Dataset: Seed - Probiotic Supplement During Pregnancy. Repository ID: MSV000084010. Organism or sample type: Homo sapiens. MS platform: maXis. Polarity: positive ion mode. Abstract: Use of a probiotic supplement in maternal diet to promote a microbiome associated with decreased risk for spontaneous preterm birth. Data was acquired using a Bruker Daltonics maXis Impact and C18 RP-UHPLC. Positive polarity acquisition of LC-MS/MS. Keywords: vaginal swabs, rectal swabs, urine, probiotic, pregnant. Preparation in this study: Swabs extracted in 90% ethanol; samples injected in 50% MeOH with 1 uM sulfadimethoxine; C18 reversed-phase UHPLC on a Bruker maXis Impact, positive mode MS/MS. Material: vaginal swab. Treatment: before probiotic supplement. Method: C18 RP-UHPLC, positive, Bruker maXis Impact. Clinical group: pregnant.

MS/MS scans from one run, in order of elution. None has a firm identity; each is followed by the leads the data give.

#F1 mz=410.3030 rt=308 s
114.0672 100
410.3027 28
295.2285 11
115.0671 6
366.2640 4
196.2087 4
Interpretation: Tentative composition C22H40N3O4+. Another ion of the same compound would help confirm this.
Peak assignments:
- 114.0672 = C4H8N3O+
- 295.2285 = C18H31O3+
- 410.3027 = C22H40N3O4+ (precursor)

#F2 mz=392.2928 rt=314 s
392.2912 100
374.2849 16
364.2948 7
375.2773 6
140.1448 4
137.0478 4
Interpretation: Ion formula C22H38N3O3+; adduct and structure open. A better scan would help confirm this.
Peak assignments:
- 140.1448 = C9H18N+
- 364.2948 = C21H38N3O2+ (CO lost)
- 374.2849 = C22H36N3O2+ (H2O lost)
- 392.2912 = C22H38N3O3+ (precursor)
Possible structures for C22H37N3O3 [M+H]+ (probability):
- CCCCCC1N=C2NC(CCCCCCCO)CC3CCC(=C1C(=O)O)N23 (in silico) (7%)
- something else (93%)

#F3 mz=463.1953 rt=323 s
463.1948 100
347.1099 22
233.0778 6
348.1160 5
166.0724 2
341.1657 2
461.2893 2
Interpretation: Ion C22H32NaO9+, likely [M+Na]+ of C22H32O9; structure open.
Peak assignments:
- 233.0778 = C11H14NaO4+
- 347.1099 = C16H20NaO7+
- 463.1948 = C22H32NaO9+ (precursor)

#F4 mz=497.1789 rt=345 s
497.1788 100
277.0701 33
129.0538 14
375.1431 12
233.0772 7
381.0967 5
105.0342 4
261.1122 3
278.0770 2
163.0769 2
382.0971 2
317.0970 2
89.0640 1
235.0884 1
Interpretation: Ion C25H30NaO9+, likely [M+Na]+ of C25H30O9; structure open.
Peak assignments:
- 105.0342 = C7H5O+
- 163.0769 = C10H11O2+
- 233.0772 = C11H14NaO4+
- 381.0967 = C19H18NaO7+
- 497.1788 = C25H30NaO9+ (precursor)

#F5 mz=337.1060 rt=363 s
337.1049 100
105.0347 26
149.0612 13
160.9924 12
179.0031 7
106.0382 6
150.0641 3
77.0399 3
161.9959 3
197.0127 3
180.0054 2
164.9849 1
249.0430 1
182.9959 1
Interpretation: [M+Na]+ of C18H18O5, probably Diethylene glycol dibenzoate, O=C(OCCOCCOC(=O)c1ccccc1)c1ccccc1. Likely class: Benzene and substituted derivatives.
Peak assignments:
- 77.0399 = C6H5+ phenyl
- 105.0347 = C7H5O+ benzoyl
- 149.0612 = C9H9O2+ (*CCOC(=O)c1ccccc1)
- 337.1049 = C18H18NaO5+ (precursor)
Possible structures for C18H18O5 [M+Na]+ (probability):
- Diethylene glycol dibenzoate, O=C(OCCOCCOC(=O)c1ccccc1)c1ccccc1 (85%)
- something else (15%)

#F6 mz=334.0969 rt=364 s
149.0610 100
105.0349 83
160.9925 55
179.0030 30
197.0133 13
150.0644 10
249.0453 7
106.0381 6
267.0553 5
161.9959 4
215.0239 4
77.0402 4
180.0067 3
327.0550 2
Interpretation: Ranked ion formulas (unconfirmed): C11H21NNaO7S+ (score 0.63, explains 98%). If right, neutral C11H21NO7S, [M+Na]+. Assuming C11H21NNaO7S+: fragment formulas: 267.0553 C9H15O7S+, 249.0453 C9H13O6S+, 197.0133 C5H9O6S+, 179.0030 C5H7O5S+, 149.0610 C9H9O2+, 105.0349 C7H5O+.

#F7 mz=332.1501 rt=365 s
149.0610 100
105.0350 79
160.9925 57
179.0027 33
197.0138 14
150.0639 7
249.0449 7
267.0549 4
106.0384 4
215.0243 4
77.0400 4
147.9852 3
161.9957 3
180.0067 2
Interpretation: [M+NH4]+ of C18H18O5, probably Diethylene glycol dibenzoate, O=C(OCCOCCOC(=O)c1ccccc1)c1ccccc1.
Peak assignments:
- 105.0350 = C7H5O+ benzoyl
- 149.0610 = C9H9O2+ (*CCOC(=O)c1ccccc1)
Possible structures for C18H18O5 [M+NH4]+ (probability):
- Diethylene glycol dibenzoate, O=C(OCCOCCOC(=O)c1ccccc1)c1ccccc1 (87%)
- something else (13%)

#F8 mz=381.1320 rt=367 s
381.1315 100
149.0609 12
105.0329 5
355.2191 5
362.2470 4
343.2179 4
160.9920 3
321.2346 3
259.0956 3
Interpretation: [M+Na]+ of C20H22O6, probably Triethylene glycol dibenzoate, O=C(OCCOCCOCCOC(=O)c1ccccc1)c1ccccc1.
Peak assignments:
- 149.0609 = C9H9O2+ (*CCOC(=O)c1ccccc1)
- 381.1315 = C20H22NaO6+ (precursor)
Possible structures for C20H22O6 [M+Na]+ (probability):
- Triethylene glycol dibenzoate, O=C(OCCOCCOCCOC(=O)c1ccccc1)c1ccccc1 (76%)
- something else (24%)

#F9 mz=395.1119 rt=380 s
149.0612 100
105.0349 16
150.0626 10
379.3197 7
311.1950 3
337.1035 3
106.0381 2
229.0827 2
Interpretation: Tentative composition C20H20NaO7+.
Peak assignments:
- 105.0349 = C7H5O+
- 149.0612 = C9H9O2+
Possible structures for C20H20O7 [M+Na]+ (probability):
- O=C(COCCOC(=O)c1ccccc1)OCCOC(=O)c1ccccc1 (in silico) (15%)
- something else (85%)

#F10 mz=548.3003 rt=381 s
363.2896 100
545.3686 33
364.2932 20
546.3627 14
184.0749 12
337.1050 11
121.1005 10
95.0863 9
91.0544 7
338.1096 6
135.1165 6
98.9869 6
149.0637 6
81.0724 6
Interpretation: A weak lead: LPS 20:3, C26H46NO9P, [M+H]+.
Peak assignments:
- 91.0544 = C7H7+
- 95.0863 = C7H11+
- 121.1005 = C9H13+
- 135.1165 = C10H15+
- 337.1050 = C13H22O8P+
- 363.2896 = C23H39O3+

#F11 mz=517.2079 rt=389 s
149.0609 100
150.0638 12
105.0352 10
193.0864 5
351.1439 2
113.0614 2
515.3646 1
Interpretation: Tentative composition C27H33O10+. A better scan would help confirm this.
Peak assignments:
- 105.0352 = C7H5O+
- 149.0609 = C9H9O2+
- 193.0864 = C11H13O3+
Possible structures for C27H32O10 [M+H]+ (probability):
- O=C(CCCC(=O)OCCOCCOC(=O)c1ccccc1)OCCOCCOC(=O)c1ccccc1 (in silico) (12%)
- CC(C)(C(=O)OCCOCCOC(=O)c1ccccc1)C(=O)OCCOCCOC(=O)c1ccccc1 (in silico) (3%)
- something else (85%)

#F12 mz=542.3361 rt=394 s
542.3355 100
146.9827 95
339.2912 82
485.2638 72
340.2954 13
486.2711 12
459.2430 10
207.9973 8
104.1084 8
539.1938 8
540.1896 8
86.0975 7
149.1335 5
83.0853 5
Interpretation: Mass differences fit C4H8 to 486.2711. Low-mass fragments fit 149.1335 C11H17+, 104.1084 C5H14NO+, 86.0975 C5H12N+, 83.0853 C6H11+.

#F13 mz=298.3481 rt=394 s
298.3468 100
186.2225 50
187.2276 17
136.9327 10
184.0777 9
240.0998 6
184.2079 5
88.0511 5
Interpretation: Ion formula C20H44N+; adduct and structure open. A better scan would help confirm this.
Peak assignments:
- 184.2079 = C12H26N+
- 186.2225 = C12H28N+
- 298.3468 = C20H44N+ (precursor)

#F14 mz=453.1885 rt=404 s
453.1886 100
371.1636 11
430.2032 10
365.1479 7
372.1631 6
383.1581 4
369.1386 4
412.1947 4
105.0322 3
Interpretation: Tentative composition C24H30NaO7+. A better scan would help confirm this.

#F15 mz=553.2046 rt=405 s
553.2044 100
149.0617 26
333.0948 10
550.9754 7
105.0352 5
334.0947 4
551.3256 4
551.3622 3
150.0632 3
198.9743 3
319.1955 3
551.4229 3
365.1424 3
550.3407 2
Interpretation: Tentative composition C28H34NaO10+. A better scan would help confirm this.
Peak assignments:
- 105.0352 = C7H5O+
- 149.0617 = C9H9O2+
- 198.9743 = C3H3O10+
- 553.2044 = C28H34NaO10+ (precursor)
Possible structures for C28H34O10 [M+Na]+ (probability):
- bis[2-(2-benzoyloxyethoxy)ethyl] hexanedioate, O=C(CCCCC(=O)OCCOCCOC(=O)c1ccccc1)OCCOCCOC(=O)c1ccccc1 (34%)
- something else (66%)

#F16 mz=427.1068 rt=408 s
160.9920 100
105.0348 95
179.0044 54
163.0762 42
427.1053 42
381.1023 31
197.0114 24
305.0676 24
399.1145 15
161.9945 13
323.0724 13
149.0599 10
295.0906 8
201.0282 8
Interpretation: Ranked ion formulas (unconfirmed): C20H19N4O5S+ (score 0.10, explains 97%). Mass differences fit CO to 399.1145, CH2O2 to 381.1023.

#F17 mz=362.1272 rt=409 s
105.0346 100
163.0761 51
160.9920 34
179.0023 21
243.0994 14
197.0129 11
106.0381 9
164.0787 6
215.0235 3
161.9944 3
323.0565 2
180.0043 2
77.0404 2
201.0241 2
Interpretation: Ranked ion formulas (unconfirmed): C18H21ClN3O3+ (score 0.11, explains 84%).

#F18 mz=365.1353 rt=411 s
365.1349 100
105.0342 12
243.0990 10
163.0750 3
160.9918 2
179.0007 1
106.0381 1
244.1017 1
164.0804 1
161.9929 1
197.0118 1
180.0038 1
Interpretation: [M+Na]+ of C20H22O5; best candidate, uncertain: Di(propylene glycol) dibenzoate, CC(COCC(C)OC(=O)c1ccccc1)OC(=O)c1ccccc1.
Peak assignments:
- 105.0342 = C7H5O+
- 243.0990 = C13H16NaO3+
- 365.1349 = C20H22NaO5+ (precursor)
Possible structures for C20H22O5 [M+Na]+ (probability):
- Di(propylene glycol) dibenzoate, CC(COCC(C)OC(=O)c1ccccc1)OC(=O)c1ccccc1 (53%)
- 2-(2-benzoyloxypropoxy)propyl benzoate, CC(COC(=O)c1ccccc1)OCC(C)OC(=O)c1ccccc1 (16%)
- 2-(1-benzoyloxypropan-2-yloxy)propyl benzoate, CC(COC(=O)c1ccccc1)OC(C)COC(=O)c1ccccc1 (7%)
- something else (24%)

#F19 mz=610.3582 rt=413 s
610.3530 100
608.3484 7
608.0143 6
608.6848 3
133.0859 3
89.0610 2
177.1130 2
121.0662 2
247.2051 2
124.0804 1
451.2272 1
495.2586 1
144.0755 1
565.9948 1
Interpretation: Low-mass fragments fit 89.0610 C4H9O2+. Possible markers: 89.0610 (polyethylene glycol unit).

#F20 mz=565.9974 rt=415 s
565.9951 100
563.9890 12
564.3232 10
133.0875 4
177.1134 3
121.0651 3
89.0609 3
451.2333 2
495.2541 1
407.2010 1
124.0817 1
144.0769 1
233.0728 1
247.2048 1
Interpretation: Low-mass fragments fit 89.0609 C4H9O2+. Possible markers: 89.0609 (polyethylene glycol unit).

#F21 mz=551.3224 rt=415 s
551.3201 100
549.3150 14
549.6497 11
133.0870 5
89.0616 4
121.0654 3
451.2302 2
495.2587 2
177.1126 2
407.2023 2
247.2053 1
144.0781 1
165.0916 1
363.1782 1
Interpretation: Mass differences fit C4H8 to 495.2587. Low-mass fragments fit 89.0616 C4H9O2+. Possible markers: 89.0616 (polyethylene glycol unit).

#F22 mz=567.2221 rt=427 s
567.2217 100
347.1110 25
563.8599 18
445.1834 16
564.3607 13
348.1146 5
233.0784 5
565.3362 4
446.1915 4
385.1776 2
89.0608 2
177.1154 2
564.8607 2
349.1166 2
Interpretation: Ion C29H36NaO10+, likely [M+Na]+ of C29H36O10; structure open. A better scan would help confirm this.
Peak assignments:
- 89.0608 = C4H9O2+
- 233.0784 = C11H14NaO4+
- 567.2217 = C29H36NaO10+ (precursor)

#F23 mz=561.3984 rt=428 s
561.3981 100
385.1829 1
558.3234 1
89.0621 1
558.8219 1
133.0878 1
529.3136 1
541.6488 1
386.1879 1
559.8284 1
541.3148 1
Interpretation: Tentative composition C28H58NaO9+.

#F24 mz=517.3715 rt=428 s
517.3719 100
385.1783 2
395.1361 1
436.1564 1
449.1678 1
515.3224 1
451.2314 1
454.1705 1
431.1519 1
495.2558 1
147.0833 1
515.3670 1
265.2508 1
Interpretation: Tentative composition C26H54NaO8+. A better scan would help confirm this.

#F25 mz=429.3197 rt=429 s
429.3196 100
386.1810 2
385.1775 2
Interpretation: Tentative composition C22H46NaO6+. A better scan would help confirm this.

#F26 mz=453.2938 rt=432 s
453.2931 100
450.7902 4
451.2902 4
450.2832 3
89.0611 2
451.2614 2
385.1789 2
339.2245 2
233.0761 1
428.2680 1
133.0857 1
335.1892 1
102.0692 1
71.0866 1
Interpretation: Low-mass fragments fit 89.0611 C4H9O2+, 71.0866 C5H11+. Possible markers: 89.0611 (polyethylene glycol unit).

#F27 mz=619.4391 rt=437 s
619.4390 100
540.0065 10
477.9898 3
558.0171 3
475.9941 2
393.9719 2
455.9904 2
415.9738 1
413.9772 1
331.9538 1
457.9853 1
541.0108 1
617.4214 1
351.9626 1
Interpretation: Ion formula C31H64NaO10+; adduct and structure open. Another ion of the same compound would help confirm this.

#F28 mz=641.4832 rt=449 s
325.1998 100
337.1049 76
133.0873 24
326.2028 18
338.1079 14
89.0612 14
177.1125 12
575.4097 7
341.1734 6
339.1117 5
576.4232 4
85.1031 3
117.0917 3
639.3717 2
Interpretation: Ion C33H69O11+, likely [M+H]+ of C33H68O11; structure open. A better scan would help confirm this.
Peak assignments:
- 89.0612 = C4H9O2+
- 133.0873 = C6H13O3+
- 177.1125 = C8H17O4+
- 325.1998 = C18H29O5+
- 575.4097 = C31H59O9+ (C2H10O2 lost)
Possible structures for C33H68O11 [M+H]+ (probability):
- C13-Alcohol-10-ethoxylate, CCCCCCCCCCCCCOCCOCCOCCOCCOCCOCCOCCOCCOCCOCCO (24%)
- something else (76%)

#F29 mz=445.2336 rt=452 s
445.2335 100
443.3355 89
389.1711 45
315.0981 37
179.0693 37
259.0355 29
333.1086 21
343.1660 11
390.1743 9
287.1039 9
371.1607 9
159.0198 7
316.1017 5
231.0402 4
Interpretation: Tentative composition C20H39NaO7P+.
Peak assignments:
- 259.0355 = C8H13NaO6P+
- 287.1039 = C11H21NaO5P+
- 315.0981 = C12H21NaO6P+
- 333.1086 = C12H23NaO7P+
- 371.1607 = C16H29NaO6P+ (C4H10O lost)
- 389.1711 = C16H31NaO7P+ (C4H8 lost)
- 445.2335 = C20H39NaO7P+ (precursor)
